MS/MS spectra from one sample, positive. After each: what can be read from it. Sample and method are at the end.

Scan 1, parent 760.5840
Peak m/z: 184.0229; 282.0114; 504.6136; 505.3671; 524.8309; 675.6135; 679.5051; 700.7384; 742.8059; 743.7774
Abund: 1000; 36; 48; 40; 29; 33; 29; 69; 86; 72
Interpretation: Composition C42H83NO8P+; not identified further. This scan alone may not settle the call. RT 89.1 min.

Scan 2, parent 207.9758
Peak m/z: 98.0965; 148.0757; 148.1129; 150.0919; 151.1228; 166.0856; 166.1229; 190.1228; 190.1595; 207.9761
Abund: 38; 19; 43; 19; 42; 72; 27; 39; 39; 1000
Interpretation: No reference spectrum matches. No confident formula. RT 89.1 min.

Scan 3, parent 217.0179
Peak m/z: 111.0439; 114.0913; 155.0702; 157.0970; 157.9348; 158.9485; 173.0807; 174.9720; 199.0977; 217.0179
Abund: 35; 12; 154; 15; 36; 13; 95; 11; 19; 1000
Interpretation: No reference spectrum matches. No confident formula. By mass alone: 111.0439 C6H7O2+. RT 89.2 min.

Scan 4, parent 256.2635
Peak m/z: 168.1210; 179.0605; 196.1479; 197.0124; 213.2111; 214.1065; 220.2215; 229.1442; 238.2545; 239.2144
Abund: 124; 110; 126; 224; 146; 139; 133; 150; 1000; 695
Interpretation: Best ion formula, uncertain: C16H34NO+. This scan alone may not settle the call. Much of the strong signal is not assigned to this ion. RT 89.3 min.

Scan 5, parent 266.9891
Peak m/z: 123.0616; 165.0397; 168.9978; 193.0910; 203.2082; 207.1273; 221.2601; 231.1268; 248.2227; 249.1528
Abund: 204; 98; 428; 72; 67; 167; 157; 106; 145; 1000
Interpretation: Likely inorganic or metal-containing ion. This scan alone may not settle the call. Estimated probability 0.78. RT 89.4 min.

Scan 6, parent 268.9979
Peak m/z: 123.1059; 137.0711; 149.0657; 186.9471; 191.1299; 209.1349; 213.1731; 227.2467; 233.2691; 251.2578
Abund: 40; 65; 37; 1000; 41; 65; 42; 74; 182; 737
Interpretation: Reads as salt cluster ion (C6H9O6Na4+). This scan alone may not settle the call. Estimated probability 0.95. RT 89.4 min.

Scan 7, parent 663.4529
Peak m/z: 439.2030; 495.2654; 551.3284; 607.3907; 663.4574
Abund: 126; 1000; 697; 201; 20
annotation: C26H32O4P+; C30H40O4P+; C34H48O4P+; C38H56O4P+; C42H64O4P+ (precursor)
Interpretation: [M+H]+ of C42H63O4P; best candidate, uncertain: Tris(2,4-di-tert-butylphenyl)phosphate, CC(C)(C)c1ccc(OP(=O)(Oc2ccc(C(C)(C)C)cc2C(C)(C)C)Oc2ccc(C(C)(C)C)cc2C(C)(C)C)c(C(C)(C)C)c1. Class: Organic phosphoric acids and derivatives. Estimated probability 0.54. RT 89.5 min.
Structure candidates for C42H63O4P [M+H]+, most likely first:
Tris(2,4-di-tert-butylphenyl)phosphate, CC(C)(C)c1ccc(OP(=O)(Oc2ccc(C(C)(C)C)cc2C(C)(C)C)Oc2ccc(C(C)(C)C)cc2C(C)(C)C)c(C(C)(C)C)c1 (0.54)
tris(3,5-ditert-butylphenyl) phosphate, CC(C)(C)c1cc(OP(=O)(Oc2cc(C(C)(C)C)cc(C(C)(C)C)c2)Oc2cc(C(C)(C)C)cc(C(C)(C)C)c2)cc(C(C)(C)C)c1 (0.04)
none of these (0.42)

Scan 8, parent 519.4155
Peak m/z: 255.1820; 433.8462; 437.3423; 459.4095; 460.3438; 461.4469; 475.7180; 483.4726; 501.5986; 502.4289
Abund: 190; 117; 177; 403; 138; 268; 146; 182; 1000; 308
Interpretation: Best ion formula, uncertain: C31H55N2O4+. This scan alone may not settle the call. Much of the strong signal is not assigned to this ion. RT 89.6 min.

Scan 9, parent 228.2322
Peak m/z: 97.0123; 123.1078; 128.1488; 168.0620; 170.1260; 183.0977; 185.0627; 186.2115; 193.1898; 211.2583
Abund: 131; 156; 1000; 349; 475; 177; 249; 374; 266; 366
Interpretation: Best ion formula, uncertain: C14H30NO+. This scan alone may not settle the call. Much of the strong signal is not assigned to this ion. RT 89.7 min.

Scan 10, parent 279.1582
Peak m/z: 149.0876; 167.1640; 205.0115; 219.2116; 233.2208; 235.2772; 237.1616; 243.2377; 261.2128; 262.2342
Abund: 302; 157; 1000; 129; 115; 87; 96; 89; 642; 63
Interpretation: Composition C16H23O4+; not identified further. This scan alone may not settle the call. Much of the strong signal is not assigned to this ion. RT 89.7 min.

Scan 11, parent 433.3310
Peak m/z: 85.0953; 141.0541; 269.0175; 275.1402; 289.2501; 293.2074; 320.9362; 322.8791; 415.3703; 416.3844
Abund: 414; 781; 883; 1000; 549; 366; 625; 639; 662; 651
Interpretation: Best ion formula, uncertain: C27H45O4+. This scan alone may not settle the call. Much of the strong signal is not assigned to this ion. RT 89.7 min.

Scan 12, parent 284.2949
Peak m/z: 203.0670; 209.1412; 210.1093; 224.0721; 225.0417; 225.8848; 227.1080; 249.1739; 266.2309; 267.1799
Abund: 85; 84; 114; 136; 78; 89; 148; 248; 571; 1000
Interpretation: Best ion formula, uncertain: C18H38NO+. Much of the strong signal is not assigned to this ion. RT 89.7 min.

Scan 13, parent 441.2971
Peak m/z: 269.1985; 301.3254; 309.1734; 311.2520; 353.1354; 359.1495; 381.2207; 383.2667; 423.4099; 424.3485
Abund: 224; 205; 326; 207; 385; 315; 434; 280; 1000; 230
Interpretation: Best ion formula, uncertain: C26H42NaO4+. Another ion of the same compound would help confirm this. Much of the strong signal is not assigned to this ion. RT 89.8 min.

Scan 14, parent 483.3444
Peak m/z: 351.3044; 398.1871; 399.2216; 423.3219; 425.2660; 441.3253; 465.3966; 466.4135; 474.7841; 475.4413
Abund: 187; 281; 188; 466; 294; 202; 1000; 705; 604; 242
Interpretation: Best ion formula, uncertain: C29H48NaO4+. This scan alone may not settle the call. RT 89.8 min.

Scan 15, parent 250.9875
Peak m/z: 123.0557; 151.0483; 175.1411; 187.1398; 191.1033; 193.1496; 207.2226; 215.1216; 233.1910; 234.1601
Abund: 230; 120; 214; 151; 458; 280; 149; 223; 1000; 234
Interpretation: Likely inorganic or metal-containing ion. This scan alone may not settle the call. Estimated probability 0.78. RT 89.9 min.

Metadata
Species: Homo sapiens
Instrument: LTQ Orbitrap Velos
Run details: treatment: MERS-CoV expressing RFP infection; method: lipidomics, positive mode; material: Calu-3 2B4 cells; time: 12 hours
Dataset: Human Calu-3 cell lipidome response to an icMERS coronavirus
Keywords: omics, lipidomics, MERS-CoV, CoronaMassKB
